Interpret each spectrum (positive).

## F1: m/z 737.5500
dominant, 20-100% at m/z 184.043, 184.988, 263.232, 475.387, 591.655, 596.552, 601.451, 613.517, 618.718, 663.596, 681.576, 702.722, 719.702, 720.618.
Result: Tentative composition C42H78N2O6P+. A better scan would help confirm this. Eluted at 63.0 min.

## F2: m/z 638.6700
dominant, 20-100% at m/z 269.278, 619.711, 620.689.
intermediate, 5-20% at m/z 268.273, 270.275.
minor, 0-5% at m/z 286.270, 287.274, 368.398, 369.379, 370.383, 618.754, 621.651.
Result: Likely inorganic or metal-containing ion. A better scan would help confirm this. Eluted at 62.8 min.

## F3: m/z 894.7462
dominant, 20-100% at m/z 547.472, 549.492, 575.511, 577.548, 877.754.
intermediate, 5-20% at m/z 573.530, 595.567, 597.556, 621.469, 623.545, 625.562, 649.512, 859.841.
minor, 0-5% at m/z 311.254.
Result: Tentative composition C57H100NO6+. Eluted at 65.0 min.

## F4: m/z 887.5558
dominant, 20-100% at m/z 282.976, 605.580, 627.567 [C42H75O3+].
intermediate, 5-20% at m/z 601.557, 602.540 [C43H70O+•], 603.493, 628.569, 645.712, 869.697.
minor, 0-5% at m/z 341.259, 343.296, 604.509, 725.745, 870.814.
Result: Ion C45H85NaO13P+, likely [M+Na]+ of C45H85O13P; structure open. Likely class: Glycerophospholipids. A better scan would help confirm this. Eluted at 63.9 min.

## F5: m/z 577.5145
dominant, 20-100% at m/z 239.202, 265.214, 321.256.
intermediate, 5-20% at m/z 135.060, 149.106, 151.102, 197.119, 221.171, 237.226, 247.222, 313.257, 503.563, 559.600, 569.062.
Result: Tentative composition C37H69O4+. Eluted at 64.7 min.

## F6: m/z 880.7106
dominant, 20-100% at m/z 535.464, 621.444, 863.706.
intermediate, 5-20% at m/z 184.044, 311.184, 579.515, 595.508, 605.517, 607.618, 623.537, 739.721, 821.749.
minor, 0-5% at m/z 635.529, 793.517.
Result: Tentative composition C52H99NO7P+. A better scan would help confirm this. Eluted at 64.6 min.

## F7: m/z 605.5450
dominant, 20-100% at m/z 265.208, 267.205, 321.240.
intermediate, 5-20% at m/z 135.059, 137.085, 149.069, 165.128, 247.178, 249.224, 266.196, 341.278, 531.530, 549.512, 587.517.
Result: Tentative composition C39H73O4+. A better scan would help confirm this. Eluted at 64.5 min.

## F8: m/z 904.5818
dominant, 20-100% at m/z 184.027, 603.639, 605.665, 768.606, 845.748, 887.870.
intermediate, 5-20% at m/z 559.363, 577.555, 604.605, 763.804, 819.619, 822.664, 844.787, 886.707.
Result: Tentative composition C47H87NO13P+. A better scan would help confirm this. Eluted at 63.3 min.

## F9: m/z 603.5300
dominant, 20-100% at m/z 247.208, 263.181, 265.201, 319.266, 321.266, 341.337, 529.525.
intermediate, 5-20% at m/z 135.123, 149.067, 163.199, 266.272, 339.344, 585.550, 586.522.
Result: Tentative composition C39H71O4+. Eluted at 63.7 min.

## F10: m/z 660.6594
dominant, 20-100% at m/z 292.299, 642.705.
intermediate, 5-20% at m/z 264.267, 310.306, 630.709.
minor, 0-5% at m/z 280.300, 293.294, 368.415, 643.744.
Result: Tentative composition C44H86NO2+. Some main peaks are unassigned, so the spectrum may be mixed. Eluted at 63.1 min.

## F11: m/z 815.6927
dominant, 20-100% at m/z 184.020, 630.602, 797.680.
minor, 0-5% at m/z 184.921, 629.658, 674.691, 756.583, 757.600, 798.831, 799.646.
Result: Tentative composition C47H96N2O6P+. Eluted at 64.6 min.

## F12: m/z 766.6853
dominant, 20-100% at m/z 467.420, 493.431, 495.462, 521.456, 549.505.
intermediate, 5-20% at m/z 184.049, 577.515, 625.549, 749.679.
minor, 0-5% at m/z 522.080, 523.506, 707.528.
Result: Ion formula C47H92NO6+; adduct and structure open. Eluted at 64.4 min.

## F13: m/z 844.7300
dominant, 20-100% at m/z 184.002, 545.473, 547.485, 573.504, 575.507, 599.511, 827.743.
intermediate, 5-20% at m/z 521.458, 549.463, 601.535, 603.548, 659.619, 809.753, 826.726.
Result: Tentative composition C53H98NO6+. Eluted at 64.9 min.

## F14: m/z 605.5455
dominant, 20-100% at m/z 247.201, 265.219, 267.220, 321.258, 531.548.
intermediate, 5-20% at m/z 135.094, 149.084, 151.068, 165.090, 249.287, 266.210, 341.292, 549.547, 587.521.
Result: Ion formula C39H73O4+; adduct and structure open. A better scan would help confirm this. Eluted at 62.4 min.

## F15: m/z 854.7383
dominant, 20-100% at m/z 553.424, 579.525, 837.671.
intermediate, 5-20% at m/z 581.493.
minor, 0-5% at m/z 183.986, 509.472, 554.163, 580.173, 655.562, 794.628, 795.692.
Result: Ion formula C51H100NO8+; adduct and structure open. A better scan would help confirm this. Eluted at 64.1 min.

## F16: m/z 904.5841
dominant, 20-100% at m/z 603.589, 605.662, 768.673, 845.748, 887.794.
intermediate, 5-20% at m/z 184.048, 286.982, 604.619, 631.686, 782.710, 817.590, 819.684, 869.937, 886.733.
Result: Tentative composition C47H87NO13P+. Some main peaks are unassigned, so the spectrum may be mixed. Eluted at 64.3 min.

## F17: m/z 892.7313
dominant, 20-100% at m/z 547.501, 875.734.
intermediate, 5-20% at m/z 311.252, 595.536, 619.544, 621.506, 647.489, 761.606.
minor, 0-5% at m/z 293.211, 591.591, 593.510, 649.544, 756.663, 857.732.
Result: Tentative composition C57H98NO6+. A better scan would help confirm this. Eluted at 64.0 min.

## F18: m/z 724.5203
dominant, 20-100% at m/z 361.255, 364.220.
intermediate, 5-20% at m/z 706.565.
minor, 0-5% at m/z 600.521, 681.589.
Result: Tentative composition C41H75NO7P+. A better scan would help confirm this. Eluted at 62.6 min.

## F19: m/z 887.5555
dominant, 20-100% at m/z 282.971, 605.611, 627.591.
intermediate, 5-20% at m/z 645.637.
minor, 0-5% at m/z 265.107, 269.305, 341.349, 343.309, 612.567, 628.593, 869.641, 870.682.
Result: Ion C45H85NaO13P+, likely [M+Na]+ of C45H85O13P; structure open. Likely class: Glycerophospholipids. A better scan would help confirm this. Eluted at 62.8 min.

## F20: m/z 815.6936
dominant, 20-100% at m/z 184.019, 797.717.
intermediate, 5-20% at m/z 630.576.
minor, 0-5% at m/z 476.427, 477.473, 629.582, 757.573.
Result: Tentative composition C47H96N2O6P+. Eluted at 63.5 min.

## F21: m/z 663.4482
dominant, 20-100% at m/z 607.421 [C39H60O3P+ (loss of C3H4O)].
intermediate, 5-20% at m/z 551.352.
minor, 0-5% at m/z 368.403, 608.163.
Result: Ion C42H64O4P+, likely [M+H]+ of C42H63O4P; structure open. A better scan would help confirm this. Eluted at 64.0 min.
Candidates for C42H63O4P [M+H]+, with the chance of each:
- Tris(2,4-di-tert-butylphenyl)phosphate, CC(C)(C)c1ccc(OP(=O)(Oc2ccc(C(C)(C)C)cc2C(C)(C)C)Oc2ccc(C(C)(C)C)cc2C(C)(C)C)c(C(C)(C)C)c1, p=24%
- tris(3,5-ditert-butylphenyl) phosphate, CC(C)(C)c1cc(OP(=O)(Oc2cc(C(C)(C)C)cc(C(C)(C)C)c2)Oc2cc(C(C)(C)C)cc(C(C)(C)C)c2)cc(C(C)(C)C)c1, p=5%
- tris(2,5-ditert-butylphenyl) phosphate, CC(C)(C)c1ccc(C(C)(C)C)c(OP(=O)(Oc2cc(C(C)(C)C)ccc2C(C)(C)C)Oc2cc(C(C)(C)C)ccc2C(C)(C)C)c1, p=3%
- not listed, p=68%

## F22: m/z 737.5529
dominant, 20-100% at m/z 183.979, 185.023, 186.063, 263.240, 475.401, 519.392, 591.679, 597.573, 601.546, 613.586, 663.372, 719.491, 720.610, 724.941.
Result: Tentative composition C42H78N2O6P+. A better scan would help confirm this. Eluted at 64.8 min.

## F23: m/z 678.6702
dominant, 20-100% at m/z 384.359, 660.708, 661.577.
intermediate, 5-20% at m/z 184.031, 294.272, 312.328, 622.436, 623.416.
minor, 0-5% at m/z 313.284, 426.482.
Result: Tentative composition C44H88NO3+. Eluted at 63.2 min.

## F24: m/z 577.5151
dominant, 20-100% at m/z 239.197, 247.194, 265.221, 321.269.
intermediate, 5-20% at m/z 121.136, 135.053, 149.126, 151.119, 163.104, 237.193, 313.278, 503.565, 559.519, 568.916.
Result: Ion formula C37H69O4+; adduct and structure open. A better scan would help confirm this. Eluted at 62.5 min.

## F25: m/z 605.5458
dominant, 20-100% at m/z 265.193 [C20H25+], 267.220, 321.260.
intermediate, 5-20% at m/z 135.046, 151.156, 165.161, 247.202, 249.261, 266.188, 341.367, 531.535, 549.521 [C36H69O3+ (loss of C3H4O)].
minor, 0-5% at m/z 149.049, 323.265.
Result: Ion C39H73O4+, likely [M+H-H2O]+ of C39H74O5; structure open. Likely class: Glycerolipids. A better scan would help confirm this. Eluted at 63.5 min.

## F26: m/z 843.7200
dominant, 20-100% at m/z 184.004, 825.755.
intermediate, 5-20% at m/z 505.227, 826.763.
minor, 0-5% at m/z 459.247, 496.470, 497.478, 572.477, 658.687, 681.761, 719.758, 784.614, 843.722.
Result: Tentative composition C49H100N2O6P+. A better scan would help confirm this. Eluted at 63.6 min.

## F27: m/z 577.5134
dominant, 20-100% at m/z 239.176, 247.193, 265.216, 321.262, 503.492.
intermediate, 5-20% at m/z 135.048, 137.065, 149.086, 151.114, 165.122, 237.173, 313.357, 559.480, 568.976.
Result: Tentative composition C37H69O4+. A better scan would help confirm this. Eluted at 63.6 min.

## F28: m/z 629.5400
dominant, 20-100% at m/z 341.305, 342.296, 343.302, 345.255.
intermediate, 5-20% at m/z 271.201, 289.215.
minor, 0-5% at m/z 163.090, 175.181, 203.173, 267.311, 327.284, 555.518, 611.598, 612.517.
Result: Tentative formulas, best first: C36H73N2O6+ 0.65. If C36H73N2O6+: main product ions: 345.255 C26H33+, 342.296 C20H40NO3+, 289.215 C19H29O2+, 271.201 C14H27N2O3+. Eluted at 63.8 min.

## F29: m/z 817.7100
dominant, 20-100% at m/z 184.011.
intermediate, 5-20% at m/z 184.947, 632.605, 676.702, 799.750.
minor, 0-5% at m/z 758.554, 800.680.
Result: Tentative composition C47H98N2O6P+. A better scan would help confirm this. Eluted at 63.1 min.

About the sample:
Organism or sample type: Homo sapiens
Mass spectrometer: LTQ Orbitrap Velos
Preparation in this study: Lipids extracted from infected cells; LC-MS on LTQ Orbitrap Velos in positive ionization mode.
Dose: MOI 5
Method: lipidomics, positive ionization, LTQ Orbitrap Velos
Time: 24 h post-infection
Treatment: icSARS-CoV infection
Strain: 2B4
Material: cells
Project: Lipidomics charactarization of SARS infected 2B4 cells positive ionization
